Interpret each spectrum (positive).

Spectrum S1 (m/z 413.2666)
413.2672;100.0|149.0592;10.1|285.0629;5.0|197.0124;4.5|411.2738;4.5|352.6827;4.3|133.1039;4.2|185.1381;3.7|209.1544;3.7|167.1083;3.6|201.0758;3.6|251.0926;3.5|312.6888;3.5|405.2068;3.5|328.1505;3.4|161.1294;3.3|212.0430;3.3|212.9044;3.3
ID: Ion formula probably C24H38NaO4+. A better scan would help confirm this. Observed at 4.9 min.

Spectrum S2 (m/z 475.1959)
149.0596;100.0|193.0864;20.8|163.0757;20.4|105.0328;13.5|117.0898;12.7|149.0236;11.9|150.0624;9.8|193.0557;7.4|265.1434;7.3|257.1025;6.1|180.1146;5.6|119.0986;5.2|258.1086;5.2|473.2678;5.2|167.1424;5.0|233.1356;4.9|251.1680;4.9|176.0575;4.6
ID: Ion formula probably C25H31O9+. Observed at 5.0 min.
Assigned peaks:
105.0328 C7H5O+
149.0236 C8H5O3+
149.0596 C9H9O2+
163.0757 C10H11O2+
167.1424 C11H19O+
193.0864 C11H13O3+
257.1025 C12H17O6+
265.1434 C15H21O4+

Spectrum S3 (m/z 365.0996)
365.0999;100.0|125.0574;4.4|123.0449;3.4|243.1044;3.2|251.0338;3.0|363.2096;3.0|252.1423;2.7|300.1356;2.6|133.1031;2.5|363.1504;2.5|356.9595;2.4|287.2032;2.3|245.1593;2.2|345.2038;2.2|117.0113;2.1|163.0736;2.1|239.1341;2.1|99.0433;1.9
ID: Ion formula probably C19H18NaO6+. Observed at 5.0 min.

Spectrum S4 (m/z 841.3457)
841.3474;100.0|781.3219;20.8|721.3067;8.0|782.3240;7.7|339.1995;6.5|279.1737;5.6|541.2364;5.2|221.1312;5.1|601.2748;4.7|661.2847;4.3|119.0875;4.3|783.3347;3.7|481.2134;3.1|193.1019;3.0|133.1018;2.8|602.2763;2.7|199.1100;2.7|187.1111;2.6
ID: Ion formula probably C38H58NaO19+. A better scan would help confirm this. Observed at 5.0 min.
Assigned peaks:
133.1018 C10H13+
187.1111 C13H15O+
193.1019 C15H13+
199.1100 C12H16NaO+
221.1312 C17H17+
279.1737 C20H23O+
339.1995 C15H31O8+
481.2134 C17H37O15+
661.2847 C32H46NaO13+ loss of C6H12O6
781.3219 C36H54NaO17+ loss of C2H4O2
841.3474 C38H58NaO19+ precursor

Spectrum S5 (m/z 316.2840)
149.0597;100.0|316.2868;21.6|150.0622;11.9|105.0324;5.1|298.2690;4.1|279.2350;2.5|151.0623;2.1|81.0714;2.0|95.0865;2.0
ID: Ion formula probably C18H38NO3+. A better scan would help confirm this. Observed at 5.0 min.

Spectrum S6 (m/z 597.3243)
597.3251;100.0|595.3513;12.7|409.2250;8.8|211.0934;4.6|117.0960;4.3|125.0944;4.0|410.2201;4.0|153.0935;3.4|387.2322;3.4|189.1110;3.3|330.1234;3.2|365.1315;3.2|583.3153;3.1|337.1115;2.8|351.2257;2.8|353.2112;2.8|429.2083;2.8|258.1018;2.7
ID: Ion formula C29H50NaO11+; adduct and structure open. A better scan would help confirm this. Observed at 5.0 min.

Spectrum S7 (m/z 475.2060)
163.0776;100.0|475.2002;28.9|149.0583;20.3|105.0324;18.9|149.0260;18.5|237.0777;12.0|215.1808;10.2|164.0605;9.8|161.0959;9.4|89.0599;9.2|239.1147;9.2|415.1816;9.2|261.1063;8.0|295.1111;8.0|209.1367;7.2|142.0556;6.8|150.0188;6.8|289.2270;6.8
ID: Small ions: 89.0599 C4H9O2+. No confident formula. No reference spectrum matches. Observed at 5.0 min.

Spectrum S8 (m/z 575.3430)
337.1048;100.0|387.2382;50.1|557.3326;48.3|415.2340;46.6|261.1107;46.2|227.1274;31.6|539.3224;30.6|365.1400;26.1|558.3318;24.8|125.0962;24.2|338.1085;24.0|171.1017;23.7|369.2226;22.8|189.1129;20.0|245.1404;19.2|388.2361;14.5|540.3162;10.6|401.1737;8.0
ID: Ion formula C29H51O11+; adduct and structure open. Observed at 5.0 min.
Assigned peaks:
125.0962 C8H13O+
171.1017 C9H15O3+
189.1129 C9H17O4+
227.1274 C12H19O4+
261.1107 C15H17O4+
387.2382 C20H35O7+ loss of C9H16O4
415.2340 C21H35O8+ loss of C8H16O3
539.3224 C29H47O9+ loss of 2 H2O
557.3326 C29H49O10+ loss of H2O

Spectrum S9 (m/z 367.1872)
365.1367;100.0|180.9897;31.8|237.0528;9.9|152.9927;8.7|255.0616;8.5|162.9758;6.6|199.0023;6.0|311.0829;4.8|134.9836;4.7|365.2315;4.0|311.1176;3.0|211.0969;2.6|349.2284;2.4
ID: Ion formula probably C16H32O7P+. A better scan would help confirm this. Much of the strong signal is not assigned to this ion. Observed at 5.0 min.

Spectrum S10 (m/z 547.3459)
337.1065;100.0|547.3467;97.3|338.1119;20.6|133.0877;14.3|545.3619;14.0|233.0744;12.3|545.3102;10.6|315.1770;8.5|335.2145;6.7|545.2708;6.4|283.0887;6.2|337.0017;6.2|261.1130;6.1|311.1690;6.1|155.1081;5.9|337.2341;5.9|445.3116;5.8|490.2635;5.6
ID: Ion formula probably C28H51O10+. A better scan would help confirm this. Much of the strong signal is not assigned to this ion. Observed at 5.0 min.

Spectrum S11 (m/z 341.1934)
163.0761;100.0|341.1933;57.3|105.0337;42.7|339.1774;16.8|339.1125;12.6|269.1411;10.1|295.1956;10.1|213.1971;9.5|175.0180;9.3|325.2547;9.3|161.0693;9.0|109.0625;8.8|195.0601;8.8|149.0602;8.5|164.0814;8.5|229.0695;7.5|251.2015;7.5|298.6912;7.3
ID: Ion formula probably C18H29O6+. A better scan would help confirm this. Observed at 5.0 min.
Assigned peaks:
105.0337 C7H5O+
149.0602 C9H9O2+ loss of C9H20O4
163.0761 C10H11O2+ loss of C8H18O4
229.0695 C10H13O6+ loss of C8H16
251.2015 C16H27O2+ loss of C2H2O4
341.1933 C18H29O6+ precursor

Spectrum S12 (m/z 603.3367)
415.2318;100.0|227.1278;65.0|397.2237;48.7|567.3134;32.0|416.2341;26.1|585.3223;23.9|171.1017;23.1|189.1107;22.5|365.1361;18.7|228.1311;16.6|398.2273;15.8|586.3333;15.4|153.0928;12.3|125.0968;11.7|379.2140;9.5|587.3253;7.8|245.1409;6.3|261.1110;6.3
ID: Ion formula probably C30H51O12+. Observed at 5.1 min.
Assigned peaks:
125.0968 C8H13O+
171.1017 C9H15O3+
227.1278 C12H19O4+
261.1110 C15H17O4+
397.2237 C21H33O7+
415.2318 C21H35O8+ loss of C9H16O4
567.3134 C30H47O10+ loss of 2 H2O
586.3333 C30H50O11+•

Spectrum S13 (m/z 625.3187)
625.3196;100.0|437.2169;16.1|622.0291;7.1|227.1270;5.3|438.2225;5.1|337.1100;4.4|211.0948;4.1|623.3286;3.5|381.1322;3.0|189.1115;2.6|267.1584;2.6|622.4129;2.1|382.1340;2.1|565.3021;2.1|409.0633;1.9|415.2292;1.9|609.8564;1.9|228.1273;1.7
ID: Ion formula probably C30H50NaO12+. A better scan would help confirm this. Observed at 5.1 min.
Assigned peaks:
189.1115 C9H17O4+
211.0948 C9H16NaO4+
227.1270 C12H19O4+
267.1584 C15H23O4+
337.1100 C11H22NaO10+
415.2292 C19H36NaO8+
437.2169 C23H33O8+ loss of C7H17NaO4
565.3021 C30H45O10+ loss of H5NaO2
625.3196 C30H50NaO12+ precursor
Candidates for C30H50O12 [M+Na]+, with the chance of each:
CC(CC(=O)O)OC1OC(COC(=O)C(C)(C)C)C(OC(=O)C(C)(C)C)C(OC(=O)C(C)(C)C)C1OC(=O)C(C)(C)C (14%)
not listed (86%)

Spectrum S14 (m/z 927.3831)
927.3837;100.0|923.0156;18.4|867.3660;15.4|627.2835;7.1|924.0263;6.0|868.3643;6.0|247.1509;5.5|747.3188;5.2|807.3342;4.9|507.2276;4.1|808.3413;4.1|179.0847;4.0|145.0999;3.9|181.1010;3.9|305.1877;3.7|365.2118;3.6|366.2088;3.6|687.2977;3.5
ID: Mass differences fit C6H12O6 to 747.3188. No confident formula. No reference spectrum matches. Observed at 5.1 min.

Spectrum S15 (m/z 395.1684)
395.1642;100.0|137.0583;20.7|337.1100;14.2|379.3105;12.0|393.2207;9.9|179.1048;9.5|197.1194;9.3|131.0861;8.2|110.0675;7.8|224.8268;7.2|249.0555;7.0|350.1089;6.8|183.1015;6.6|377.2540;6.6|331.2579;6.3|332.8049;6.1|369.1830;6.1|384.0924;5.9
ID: Mass differences fit C2H7N to 350.1089. Small ions: 131.0861 C10H11+. No confident formula. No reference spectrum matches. Observed at 5.2 min.

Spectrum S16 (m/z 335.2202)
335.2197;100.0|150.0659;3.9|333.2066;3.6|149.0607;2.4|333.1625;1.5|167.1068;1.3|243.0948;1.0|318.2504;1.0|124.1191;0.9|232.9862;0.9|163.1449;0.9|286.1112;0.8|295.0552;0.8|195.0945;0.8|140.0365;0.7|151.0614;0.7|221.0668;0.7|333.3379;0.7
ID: Ion formula C18H32NaO4+; adduct and structure open. A better scan would help confirm this. Observed at 5.2 min.

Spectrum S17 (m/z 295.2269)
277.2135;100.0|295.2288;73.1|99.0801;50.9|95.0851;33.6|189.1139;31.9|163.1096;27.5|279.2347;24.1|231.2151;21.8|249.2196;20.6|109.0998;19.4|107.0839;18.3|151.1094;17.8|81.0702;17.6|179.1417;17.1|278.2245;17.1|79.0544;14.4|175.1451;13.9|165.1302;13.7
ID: Small ions: 95.0851 C7H11+, 81.0702 C6H9+, 79.0544 C6H7+. No confident formula. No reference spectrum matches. Observed at 5.2 min.

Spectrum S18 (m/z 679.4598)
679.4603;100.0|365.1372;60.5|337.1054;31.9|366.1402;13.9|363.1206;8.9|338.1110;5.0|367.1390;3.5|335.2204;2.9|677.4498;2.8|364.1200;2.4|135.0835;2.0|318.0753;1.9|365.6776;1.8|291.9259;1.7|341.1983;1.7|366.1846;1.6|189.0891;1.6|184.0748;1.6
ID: Ion formula probably C33H68NaO12+. Another ion of the same compound would help confirm this. Observed at 5.2 min.

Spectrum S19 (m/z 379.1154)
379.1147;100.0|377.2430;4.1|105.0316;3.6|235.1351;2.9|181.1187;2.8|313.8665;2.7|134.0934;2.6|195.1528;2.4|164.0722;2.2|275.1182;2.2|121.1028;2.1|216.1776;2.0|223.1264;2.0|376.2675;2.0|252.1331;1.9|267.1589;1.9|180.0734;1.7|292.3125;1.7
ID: Ion formula probably C20H20NaO6+. A better scan would help confirm this. Observed at 5.2 min.

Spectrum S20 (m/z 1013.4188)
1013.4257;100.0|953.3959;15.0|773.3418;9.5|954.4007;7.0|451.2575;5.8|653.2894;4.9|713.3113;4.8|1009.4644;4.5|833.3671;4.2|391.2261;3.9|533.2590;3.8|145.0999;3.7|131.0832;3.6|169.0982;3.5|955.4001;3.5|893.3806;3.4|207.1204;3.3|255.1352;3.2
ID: Ion formula probably C46H70NaO23+. Observed at 5.2 min.
Assigned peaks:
255.1352 C15H20NaO2+
451.2575 C30H36NaO2+
653.2894 C34H46NaO11+
713.3113 C36H50NaO13+
953.3959 C44H66NaO21+ loss of C2H4O2
1013.4257 C46H70NaO23+ precursor

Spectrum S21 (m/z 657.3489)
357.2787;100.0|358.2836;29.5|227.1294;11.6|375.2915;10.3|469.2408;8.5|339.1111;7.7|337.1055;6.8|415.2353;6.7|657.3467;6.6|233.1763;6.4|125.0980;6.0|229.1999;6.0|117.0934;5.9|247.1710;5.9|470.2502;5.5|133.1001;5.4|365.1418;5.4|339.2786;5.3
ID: Ion formula probably C33H53O13+. A better scan would help confirm this. Observed at 5.2 min.
Assigned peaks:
133.1001 C10H13+
337.1055 C20H17O5+
357.2787 C24H37O2+
365.1418 C15H25O10+
469.2408 C24H37O9+ loss of C9H16O4
657.3467 C33H53O13+ precursor

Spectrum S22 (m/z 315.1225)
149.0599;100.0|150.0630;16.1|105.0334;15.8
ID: Tentatively Diethylene glycol dibenzoate, O=C(OCCOCCOC(=O)c1ccccc1)c1ccccc1 (C18H18O5, [M+H]+). Observed at 5.3 min.
Assigned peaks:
105.0334 C7H5O+
149.0599 C9H9O2+ loss of C9H10O3
Candidates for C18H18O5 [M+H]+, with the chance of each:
Diethylene glycol dibenzoate, O=C(OCCOCCOC(=O)c1ccccc1)c1ccccc1 (62%)
not listed (38%)

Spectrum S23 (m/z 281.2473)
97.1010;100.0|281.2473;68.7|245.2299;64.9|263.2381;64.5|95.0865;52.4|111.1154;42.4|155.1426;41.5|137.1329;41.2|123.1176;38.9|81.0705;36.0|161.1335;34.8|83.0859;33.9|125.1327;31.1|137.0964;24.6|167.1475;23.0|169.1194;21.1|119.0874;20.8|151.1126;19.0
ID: Ion formula C18H33O2+; adduct and structure open. A better scan would help confirm this. Observed at 5.3 min.

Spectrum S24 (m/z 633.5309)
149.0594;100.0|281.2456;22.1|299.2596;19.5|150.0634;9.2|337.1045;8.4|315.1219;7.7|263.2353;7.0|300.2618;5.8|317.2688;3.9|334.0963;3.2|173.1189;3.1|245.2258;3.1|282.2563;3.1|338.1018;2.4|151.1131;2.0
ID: Ion formula probably C36H73O8+. Observed at 5.3 min.
Assigned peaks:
149.0594 C9H9O2+
263.2353 C18H31O+
281.2456 C18H33O2+
Candidates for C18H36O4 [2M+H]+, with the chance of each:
9,10-Dihydroxystearic acid, CCCCCCCCC(O)C(O)CCCCCCCC(=O)O (30%)
not listed (70%)

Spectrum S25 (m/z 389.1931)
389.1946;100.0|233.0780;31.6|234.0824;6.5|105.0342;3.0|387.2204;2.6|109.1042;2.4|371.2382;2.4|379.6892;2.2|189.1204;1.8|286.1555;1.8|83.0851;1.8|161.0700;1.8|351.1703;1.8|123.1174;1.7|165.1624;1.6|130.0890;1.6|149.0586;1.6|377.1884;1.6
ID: Ion formula probably C20H30NaO6+. Observed at 5.4 min.
Assigned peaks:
83.0851 C6H11+
105.0342 C7H5O+
123.1174 C9H15+
149.0586 C9H9O2+
233.0780 C11H14NaO4+ loss of C9H16O2
389.1946 C20H30NaO6+ precursor

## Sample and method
Organism or sample type: Homo sapiens
Instrument: maXis
Material: feces
Study: Danone fermentation study
Tags: fecal, fermentation, fermented foods
